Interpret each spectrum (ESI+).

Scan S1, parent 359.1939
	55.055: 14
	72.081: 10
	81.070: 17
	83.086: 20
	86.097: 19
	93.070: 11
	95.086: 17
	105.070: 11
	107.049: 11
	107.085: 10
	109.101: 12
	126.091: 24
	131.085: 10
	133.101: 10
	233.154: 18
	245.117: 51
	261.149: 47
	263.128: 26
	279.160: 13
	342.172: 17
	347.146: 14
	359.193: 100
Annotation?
By mass alone: 133.101 C10H13+, 131.085 C10H11+, 109.101 C8H13+, 107.085 C8H11+, 105.070 C8H9+, 95.086 C7H11+, 93.070 C7H9+, 86.097 C5H12N+, 83.086 C6H11+, 81.070 C6H9+, 72.081 C4H10N+, 55.055 C4H7+. Possible markers: 86.097 (leucine or isoleucine immonium). Retention time: 3.0 min.

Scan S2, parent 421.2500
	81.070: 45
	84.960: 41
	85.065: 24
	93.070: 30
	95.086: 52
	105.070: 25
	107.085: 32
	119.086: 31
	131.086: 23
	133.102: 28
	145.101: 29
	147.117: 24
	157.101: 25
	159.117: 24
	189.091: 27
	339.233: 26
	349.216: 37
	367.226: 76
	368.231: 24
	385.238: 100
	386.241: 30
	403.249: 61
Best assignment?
By mass alone: 159.117 C12H15+, 157.101 C12H13+, 147.117 C11H15+, 145.101 C11H13+, 133.102 C10H13+, 131.086 C10H11+, 119.086 C9H11+, 107.085 C8H11+, 105.070 C8H9+, 95.086 C7H11+, 93.070 C7H9+, 81.070 C6H9+. Retention time: 3.3 min.

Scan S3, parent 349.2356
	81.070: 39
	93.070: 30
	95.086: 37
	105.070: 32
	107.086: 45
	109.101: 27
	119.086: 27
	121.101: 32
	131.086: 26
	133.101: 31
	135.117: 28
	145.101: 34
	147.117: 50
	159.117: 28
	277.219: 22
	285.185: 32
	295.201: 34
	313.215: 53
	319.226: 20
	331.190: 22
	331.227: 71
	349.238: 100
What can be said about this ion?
Tentatively Alfadolone, CC12CC(=O)C3C(CCC4CC(O)CCC43C)C1CCC2C(=O)CO or a related isomer (C21H32O4, [M+H]+). Retention time: 3.2 min.
Candidates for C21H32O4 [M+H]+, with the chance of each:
0.46 Alfadolone, CC12CC(=O)C3C(CCC4CC(O)CCC43C)C1CCC2C(=O)CO
0.20 CC(=O)C1(O)CCC2C3CCC4CC(O)CCC4(C)C3C(=O)CC21C
0.07 CC(=O)C1CCC2C3CCC4CC(O)C(O)CC4(C)C3C(=O)CC12C
0.27 none of these
Fragment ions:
m/z 81.070 C6H9+
m/z 93.070 C7H9+
m/z 95.086 C7H11+
m/z 105.070 C8H9+
m/z 107.086 C8H11+
m/z 109.101 C8H13+
m/z 119.086 C9H11+
m/z 121.101 C9H13+
m/z 131.086 C10H11+
m/z 133.101 C10H13+
m/z 135.117 C10H15+
m/z 145.101 C11H13+
m/z 147.117 C11H15+
m/z 159.117 C12H15+
m/z 285.185 C19H25O2+ loss of C2H8O2
m/z 313.215 C21H29O2+ loss of 2 H2O
m/z 319.226 C20H31O3+ loss of CH2O
m/z 331.227 C21H31O3+ loss of H2O
m/z 349.238 C21H33O4+ precursor

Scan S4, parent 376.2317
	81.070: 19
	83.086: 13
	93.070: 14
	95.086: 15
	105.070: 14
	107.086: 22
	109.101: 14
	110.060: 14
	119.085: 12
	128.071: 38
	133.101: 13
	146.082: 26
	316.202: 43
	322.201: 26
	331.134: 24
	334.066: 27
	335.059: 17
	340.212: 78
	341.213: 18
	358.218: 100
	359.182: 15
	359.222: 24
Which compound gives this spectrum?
Neutral losses: 2 H2O to 340.212, 3 H2O to 322.201. By mass alone: 146.082 C6H12NO3+, 133.101 C10H13+, 119.085 C9H11+, 109.101 C8H13+, 107.086 C8H11+, 105.070 C8H9+, 95.086 C7H11+, 93.070 C7H9+, 83.086 C6H11+, 81.070 C6H9+. Retention time: 3.1 min.

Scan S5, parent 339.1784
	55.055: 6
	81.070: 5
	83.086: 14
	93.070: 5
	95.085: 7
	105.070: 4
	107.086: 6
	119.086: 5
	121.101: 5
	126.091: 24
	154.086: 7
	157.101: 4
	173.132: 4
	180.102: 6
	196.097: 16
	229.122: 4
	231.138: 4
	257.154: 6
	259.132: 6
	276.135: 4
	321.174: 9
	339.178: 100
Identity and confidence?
Ion formula probably C18H27O6+. Another ion of the same compound would help confirm this. Retention time: 3.0 min.
Fragment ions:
m/z 55.055 C4H7+
m/z 81.070 C6H9+
m/z 83.086 C6H11+
m/z 93.070 C7H9+
m/z 95.085 C7H11+
m/z 105.070 C8H9+
m/z 107.086 C8H11+
m/z 119.086 C9H11+
m/z 121.101 C9H13+
m/z 157.101 C12H13+
m/z 173.132 C13H17+
m/z 229.122 C15H17O2+
m/z 231.138 C15H19O2+
m/z 257.154 C17H21O2+ loss of CH6O4
m/z 259.132 C16H19O3+ loss of C2H8O3
m/z 276.135 C16H20O4+•
m/z 339.178 C18H27O6+ precursor

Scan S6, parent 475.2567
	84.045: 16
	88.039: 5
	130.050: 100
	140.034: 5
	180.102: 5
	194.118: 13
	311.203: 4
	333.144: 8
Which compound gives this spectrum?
By mass alone: 140.034 C6H6NO3+, 130.050 C5H8NO3+, 84.045 C4H6NO+. Possible markers: 84.045 (glutamate or glutamine fragment). Formula candidates: C24H35N4O6+ 0.23. Retention time: 3.1 min.

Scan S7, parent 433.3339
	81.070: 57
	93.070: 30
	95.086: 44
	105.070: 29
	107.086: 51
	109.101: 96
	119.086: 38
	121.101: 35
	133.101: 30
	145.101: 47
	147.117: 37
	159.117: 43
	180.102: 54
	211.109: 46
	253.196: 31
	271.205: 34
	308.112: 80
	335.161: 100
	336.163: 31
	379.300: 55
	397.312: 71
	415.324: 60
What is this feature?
Neutral losses: H2O to 415.324, 2 H2O to 397.312. By mass alone: 159.117 C12H15+, 147.117 C11H15+, 145.101 C11H13+, 133.101 C10H13+, 121.101 C9H13+, 119.086 C9H11+, 109.101 C8H13+, 107.086 C8H11+, 105.070 C8H9+, 95.086 C7H11+, 93.070 C7H9+, 81.070 C6H9+. Retention time: 3.1 min.

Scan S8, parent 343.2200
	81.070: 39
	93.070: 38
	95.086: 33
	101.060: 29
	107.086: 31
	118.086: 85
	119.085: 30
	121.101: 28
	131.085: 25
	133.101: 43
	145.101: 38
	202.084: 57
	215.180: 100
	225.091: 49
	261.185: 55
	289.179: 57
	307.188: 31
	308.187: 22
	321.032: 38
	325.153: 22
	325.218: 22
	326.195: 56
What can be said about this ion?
By mass alone: 145.101 C11H13+, 133.101 C10H13+, 131.085 C10H11+, 121.101 C9H13+, 119.085 C9H11+, 118.086 C5H12NO2+, 107.086 C8H11+, 95.086 C7H11+, 93.070 C7H9+, 81.070 C6H9+. Retention time: 3.1 min.

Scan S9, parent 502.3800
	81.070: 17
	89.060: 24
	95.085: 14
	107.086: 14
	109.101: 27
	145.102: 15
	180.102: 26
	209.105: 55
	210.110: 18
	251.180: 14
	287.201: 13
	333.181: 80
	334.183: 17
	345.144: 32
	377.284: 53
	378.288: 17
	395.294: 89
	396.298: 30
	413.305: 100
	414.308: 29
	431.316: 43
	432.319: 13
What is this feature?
By mass alone: 145.102 C11H13+, 109.101 C8H13+, 107.086 C8H11+, 95.085 C7H11+, 89.060 C4H9O2+, 81.070 C6H9+. Possible markers: 89.060 (polyethylene glycol unit). Retention time: 3.2 min.

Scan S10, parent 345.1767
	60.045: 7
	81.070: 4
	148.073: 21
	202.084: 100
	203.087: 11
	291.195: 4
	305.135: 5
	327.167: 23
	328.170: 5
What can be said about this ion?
Neutral losses: H2O to 327.167. By mass alone: 60.045 C2H6NO+. Formula candidates: C14H25N4O6+ 0.35. Retention time: 3.1 min.

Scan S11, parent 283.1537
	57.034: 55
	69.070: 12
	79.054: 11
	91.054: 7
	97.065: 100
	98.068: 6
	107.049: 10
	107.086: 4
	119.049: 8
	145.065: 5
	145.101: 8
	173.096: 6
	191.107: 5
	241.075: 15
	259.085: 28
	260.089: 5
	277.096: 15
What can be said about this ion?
Ion C15H23O5+, likely [M+H]+ of C15H22O5; structure open. Retention time: 3.2 min.
Fragment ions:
m/z 57.034 C3H5O+
m/z 69.070 C5H9+
m/z 79.054 C6H7+
m/z 91.054 C7H7+
m/z 97.065 C6H9O+
m/z 107.049 C7H7O+
m/z 107.086 C8H11+
m/z 119.049 C8H7O+
m/z 145.065 C10H9O+
m/z 145.101 C11H13+
m/z 173.096 C12H13O+
m/z 191.107 C12H15O2+ loss of C3H8O3

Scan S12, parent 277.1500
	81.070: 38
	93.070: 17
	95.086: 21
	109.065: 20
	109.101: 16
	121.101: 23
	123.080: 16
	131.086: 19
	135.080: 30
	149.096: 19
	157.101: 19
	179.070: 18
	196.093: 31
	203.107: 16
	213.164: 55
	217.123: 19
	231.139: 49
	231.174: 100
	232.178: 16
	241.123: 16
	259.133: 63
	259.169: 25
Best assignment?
Unknown. Retention time: 3.3 min.

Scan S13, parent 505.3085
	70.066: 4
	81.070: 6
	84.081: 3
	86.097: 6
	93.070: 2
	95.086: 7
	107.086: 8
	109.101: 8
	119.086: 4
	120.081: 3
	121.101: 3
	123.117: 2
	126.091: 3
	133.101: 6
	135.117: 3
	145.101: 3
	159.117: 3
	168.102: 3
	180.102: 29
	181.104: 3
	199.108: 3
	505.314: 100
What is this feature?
By mass alone: 159.117 C12H15+, 145.101 C11H13+, 135.117 C10H15+, 133.101 C10H13+, 123.117 C9H15+, 121.101 C9H13+, 120.081 C8H10N+, 119.086 C9H11+, 109.101 C8H13+, 107.086 C8H11+, 95.086 C7H11+, 93.070 C7H9+, 86.097 C5H12N+, 84.081 C5H10N+, 81.070 C6H9+, 70.066 C4H8N+. Possible markers: 86.097 (leucine or isoleucine immonium). Formula candidates: C28H45N2O4S+ 0.18. Retention time: 3.0 min.

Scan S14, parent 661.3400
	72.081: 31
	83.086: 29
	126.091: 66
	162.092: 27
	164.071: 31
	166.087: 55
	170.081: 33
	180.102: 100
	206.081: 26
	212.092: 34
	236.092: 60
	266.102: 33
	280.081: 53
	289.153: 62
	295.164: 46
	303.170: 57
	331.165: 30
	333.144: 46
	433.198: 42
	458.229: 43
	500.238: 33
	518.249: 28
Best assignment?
Ion formula probably C33H49N4O10+. Retention time: 3.3 min.
Fragment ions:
m/z 72.081 C4H10N+
m/z 83.086 C6H11+
m/z 126.091 C7H12NO+
m/z 162.092 C10H12NO+
m/z 164.071 C9H10NO2+
m/z 166.087 C9H12NO2+
m/z 170.081 C8H12NO3+
m/z 180.102 C10H14NO2+
m/z 206.081 C11H12NO3+
m/z 212.092 C10H14NO4+
m/z 236.092 C12H14NO4+
m/z 266.102 C13H16NO5+
m/z 280.081 C13H14NO6+
m/z 295.164 C15H23N2O4+
m/z 303.170 C17H23N2O3+
m/z 331.165 C18H23N2O4+
m/z 333.144 C17H21N2O5+
m/z 433.198 C22H29N2O7+
m/z 458.229 C24H32N3O6+
m/z 500.238 C26H34N3O7+
m/z 518.249 C26H36N3O8+

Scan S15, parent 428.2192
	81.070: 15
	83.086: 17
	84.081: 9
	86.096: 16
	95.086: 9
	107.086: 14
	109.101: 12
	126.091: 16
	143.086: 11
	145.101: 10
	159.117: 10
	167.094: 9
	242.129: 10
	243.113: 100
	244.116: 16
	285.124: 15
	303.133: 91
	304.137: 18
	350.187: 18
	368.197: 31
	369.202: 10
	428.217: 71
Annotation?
Neutral losses: C2H4O2 to 368.197. By mass alone: 159.117 C12H15+, 145.101 C11H13+, 143.086 C11H11+, 109.101 C8H13+, 107.086 C8H11+, 95.086 C7H11+, 86.096 C5H12N+, 84.081 C5H10N+, 83.086 C6H11+, 81.070 C6H9+. Possible markers: 86.096 (leucine or isoleucine immonium). Retention time: 3.0 min.

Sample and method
Species: Rattus norvegicus
MS platform: Q Exactive
Material: feces
Data set: ONR RatStudy
